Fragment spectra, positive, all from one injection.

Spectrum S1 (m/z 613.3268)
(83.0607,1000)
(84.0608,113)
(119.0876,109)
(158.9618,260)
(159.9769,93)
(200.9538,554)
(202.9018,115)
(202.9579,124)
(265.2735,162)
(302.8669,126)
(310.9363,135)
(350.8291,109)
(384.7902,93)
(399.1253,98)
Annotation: Tentative composition C34H37N12+. A better scan would help confirm this. Much of the strong signal is not assigned to this ion. tR 415 s.

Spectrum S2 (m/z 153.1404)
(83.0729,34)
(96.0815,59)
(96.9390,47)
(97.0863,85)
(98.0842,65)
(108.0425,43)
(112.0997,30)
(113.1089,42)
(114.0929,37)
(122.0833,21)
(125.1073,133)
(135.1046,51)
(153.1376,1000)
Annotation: By mass alone: 125.1073 C7H13N2+, 96.0815 C6H10N+. tR 395 s.

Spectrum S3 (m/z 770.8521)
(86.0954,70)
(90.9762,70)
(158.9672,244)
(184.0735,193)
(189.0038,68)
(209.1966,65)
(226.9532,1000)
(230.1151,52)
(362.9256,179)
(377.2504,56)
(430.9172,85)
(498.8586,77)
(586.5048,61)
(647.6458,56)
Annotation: Reads as salt cluster ion (C11H7O18F6Na10+). A better scan would help confirm this. Confidence 0.88. tR 415 s.

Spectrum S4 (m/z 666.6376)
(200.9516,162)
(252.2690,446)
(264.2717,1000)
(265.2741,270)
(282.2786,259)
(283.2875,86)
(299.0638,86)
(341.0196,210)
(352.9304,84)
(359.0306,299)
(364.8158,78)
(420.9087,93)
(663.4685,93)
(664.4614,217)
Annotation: Tentative composition C42H84NO4+. Much of the strong signal is not assigned to this ion. tR 401 s.

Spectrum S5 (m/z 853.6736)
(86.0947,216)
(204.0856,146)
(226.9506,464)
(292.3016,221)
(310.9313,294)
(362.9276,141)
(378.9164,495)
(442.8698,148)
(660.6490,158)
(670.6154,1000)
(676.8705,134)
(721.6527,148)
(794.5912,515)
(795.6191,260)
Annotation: Ion formula C47H95N2NaO7P+; adduct and structure open. A better scan would help confirm this. tR 395 s.

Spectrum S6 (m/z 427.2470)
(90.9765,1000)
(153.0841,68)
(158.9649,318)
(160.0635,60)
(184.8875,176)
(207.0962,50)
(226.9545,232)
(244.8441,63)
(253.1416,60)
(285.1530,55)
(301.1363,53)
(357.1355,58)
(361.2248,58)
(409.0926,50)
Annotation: Tentative composition C24H36NaO5+. A better scan would help confirm this. Much of the strong signal is not assigned to this ion. tR 414 s.

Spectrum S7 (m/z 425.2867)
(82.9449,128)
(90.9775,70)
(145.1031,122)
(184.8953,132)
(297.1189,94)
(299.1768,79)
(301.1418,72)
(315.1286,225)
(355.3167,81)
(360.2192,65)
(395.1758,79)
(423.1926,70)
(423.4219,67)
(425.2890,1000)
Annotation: Tentative composition C22H42NaO6+. A better scan would help confirm this. tR 418 s.

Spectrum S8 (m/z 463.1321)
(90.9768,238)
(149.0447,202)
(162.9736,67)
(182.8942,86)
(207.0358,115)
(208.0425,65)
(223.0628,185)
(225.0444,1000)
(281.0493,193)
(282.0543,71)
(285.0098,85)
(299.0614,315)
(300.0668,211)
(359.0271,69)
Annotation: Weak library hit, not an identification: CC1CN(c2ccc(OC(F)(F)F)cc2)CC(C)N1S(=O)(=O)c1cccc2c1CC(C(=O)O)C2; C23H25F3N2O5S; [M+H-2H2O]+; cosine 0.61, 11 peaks. tR 410 s.

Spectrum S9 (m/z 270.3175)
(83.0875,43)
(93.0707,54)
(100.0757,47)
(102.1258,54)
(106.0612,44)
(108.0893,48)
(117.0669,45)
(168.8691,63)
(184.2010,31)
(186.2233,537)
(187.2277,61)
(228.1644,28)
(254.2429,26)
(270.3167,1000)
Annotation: Ion formula C18H40N+; adduct and structure open. A better scan would help confirm this. tR 409 s.

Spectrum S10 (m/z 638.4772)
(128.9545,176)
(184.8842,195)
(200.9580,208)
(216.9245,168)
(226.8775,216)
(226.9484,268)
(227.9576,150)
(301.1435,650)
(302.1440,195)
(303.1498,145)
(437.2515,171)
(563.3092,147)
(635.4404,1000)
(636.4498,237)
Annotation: Tentative composition C33H69NO8P+. A better scan would help confirm this. Much of the strong signal is not assigned to this ion. tR 392 s.

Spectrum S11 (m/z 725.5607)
(86.0959,336) "C5H12N+"
(130.0575,150)
(146.9831,375)
(184.0763,381) "C12H10NO+"
(200.9485,271)
(252.8695,197)
(352.8983,188)
(542.4940,1000) "C36H64NO2+"
(543.5061,368)
(544.5078,229) "C36H66NO2+"
(666.4867,879) "C38H69NO6P+"
(667.4837,287) "C37H68N2O6P+"
(668.5026,164) "C38H71NO6P+"
(722.4457,191)
Annotation: Probably SM 36:4;O2, C41H77N2O6P, as [M+H]+. A better scan would help confirm this. Confidence 0.71. tR 408 s.

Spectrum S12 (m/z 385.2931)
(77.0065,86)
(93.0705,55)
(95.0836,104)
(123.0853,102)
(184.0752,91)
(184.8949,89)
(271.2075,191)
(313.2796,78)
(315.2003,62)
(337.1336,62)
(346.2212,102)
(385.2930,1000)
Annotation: Reads as siloxane background ion. A better scan would help confirm this. Confidence 0.92. tR 405 s.

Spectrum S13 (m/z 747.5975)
(86.0961,64) "C5H12N+"
(87.0941,60)
(184.0733,1000) "C5H15NO4P+"
(185.0783,65)
(200.9526,357)
(216.9188,70)
(226.9492,120)
(336.9226,72)
(337.2793,71)
(404.9128,78)
(447.7568,78)
(603.5341,105)
(694.5042,65)
(747.5931,68) "precursor"
Annotation: Probably SM 36:1;O3, C41H83N2O7P, as [M+H]+. A better scan would help confirm this. Confidence 0.70. tR 390 s.

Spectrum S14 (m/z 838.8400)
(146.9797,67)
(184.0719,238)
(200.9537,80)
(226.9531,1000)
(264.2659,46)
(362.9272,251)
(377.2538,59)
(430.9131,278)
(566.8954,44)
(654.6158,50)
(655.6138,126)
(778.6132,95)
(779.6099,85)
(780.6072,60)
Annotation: Reads as salt cluster ion (C12H12O24Na13+). Confidence 0.58. tR 420 s.

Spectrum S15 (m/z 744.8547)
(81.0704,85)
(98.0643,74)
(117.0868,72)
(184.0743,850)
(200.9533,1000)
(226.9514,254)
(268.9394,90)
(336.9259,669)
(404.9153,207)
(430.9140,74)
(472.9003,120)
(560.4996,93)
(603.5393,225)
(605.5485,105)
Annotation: By mass alone: 81.0704 C6H9+. tR 422 s.

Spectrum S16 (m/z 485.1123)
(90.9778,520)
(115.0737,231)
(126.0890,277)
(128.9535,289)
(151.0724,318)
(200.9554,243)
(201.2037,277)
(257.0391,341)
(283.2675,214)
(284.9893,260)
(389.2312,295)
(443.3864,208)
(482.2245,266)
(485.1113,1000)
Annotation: Ion formula C23H21F3N2NaO3S+; adduct and structure open. This ion alone may not settle the call. tR 410 s.

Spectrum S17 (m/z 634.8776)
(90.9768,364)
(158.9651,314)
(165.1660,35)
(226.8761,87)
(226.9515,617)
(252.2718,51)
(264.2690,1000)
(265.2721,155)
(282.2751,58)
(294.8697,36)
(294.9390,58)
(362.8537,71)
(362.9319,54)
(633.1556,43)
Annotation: Reads as inorganic or metal-containing ion. A better scan would help confirm this. Confidence 0.78. tR 420 s.

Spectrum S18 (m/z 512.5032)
(88.0758,53) "C4H10NO+"
(102.0924,123)
(158.9653,57)
(184.8910,54)
(228.2332,141) "C14H30NO+"
(229.2278,56)
(256.2642,810) "C16H34NO+"
(257.2669,202)
(262.8584,64)
(274.2746,108) "C16H36NO2+"
(283.2641,1000) "C18H35O2+"
(284.2682,193)
(311.3014,144)
(512.5033,313) "precursor"
Annotation: Tentative composition C32H66NO3+. A better scan would help confirm this. Confidence 0.90. tR 405 s.

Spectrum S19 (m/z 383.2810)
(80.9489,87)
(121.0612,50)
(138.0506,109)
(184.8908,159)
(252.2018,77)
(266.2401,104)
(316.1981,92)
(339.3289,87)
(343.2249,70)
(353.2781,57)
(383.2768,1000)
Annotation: Tentative composition C22H39O5+. A better scan would help confirm this. tR 419 s.

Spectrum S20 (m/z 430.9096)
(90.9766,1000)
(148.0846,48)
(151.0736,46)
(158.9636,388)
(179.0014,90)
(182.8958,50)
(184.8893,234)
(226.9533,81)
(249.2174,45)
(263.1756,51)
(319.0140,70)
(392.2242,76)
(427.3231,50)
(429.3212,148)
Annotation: Reads as inorganic or metal-containing ion. Confidence 0.80. tR 406 s.

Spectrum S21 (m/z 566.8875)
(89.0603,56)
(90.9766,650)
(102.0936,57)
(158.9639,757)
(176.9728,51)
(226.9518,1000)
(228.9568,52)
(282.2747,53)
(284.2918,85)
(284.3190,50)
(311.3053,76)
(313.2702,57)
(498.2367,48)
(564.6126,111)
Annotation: Reads as inorganic or metal-containing ion. Confidence 0.80. tR 418 s.

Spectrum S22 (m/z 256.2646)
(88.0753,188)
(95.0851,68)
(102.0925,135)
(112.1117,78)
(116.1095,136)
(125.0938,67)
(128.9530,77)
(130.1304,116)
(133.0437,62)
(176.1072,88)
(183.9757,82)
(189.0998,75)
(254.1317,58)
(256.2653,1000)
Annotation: C16H34NO+; most likely C16H33NO as [M+H]+. No structure assigned. tR 416 s.

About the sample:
Source: Prevotella bivia
MS platform: maXis
This injection: medium: fecal culture medium with bile salts; material: bacterial culture; extract: methanol; strain: Prevotella bivia DNF00188; time: 72 h anaerobic incubation; method: polar C18 reverse phase, positive ESI, maXis Q-ToF
Title: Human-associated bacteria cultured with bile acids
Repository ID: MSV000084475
